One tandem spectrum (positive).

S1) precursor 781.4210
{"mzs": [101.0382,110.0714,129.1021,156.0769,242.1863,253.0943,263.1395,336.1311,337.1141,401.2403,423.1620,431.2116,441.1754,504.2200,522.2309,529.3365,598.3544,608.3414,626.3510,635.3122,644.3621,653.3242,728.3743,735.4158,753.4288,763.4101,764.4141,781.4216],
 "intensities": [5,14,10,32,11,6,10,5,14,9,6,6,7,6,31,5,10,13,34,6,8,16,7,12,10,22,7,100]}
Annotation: Precursor loses H2O to 763.4101, CH2O2 to 735.4158. Small ions: 156.0769 C6H10N3O2+, 129.1021 C6H13N2O+, 110.0714 C5H8N3+, 101.0382 C8H5+. Retention time: 2.1 min.

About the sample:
Source: Bacillus sp. BK450
MS platform: Q Exactive
Sample metadata: material: culture supernatant; medium: R2A; strain: Bacillus sp. BK450; extract: methanol-water (1:1); method: C18 reverse phase, positive mode, Q Exactive
Data set: Populus trees 153 microbial isolates
Keywords: Populus tree, Plant-microbiome
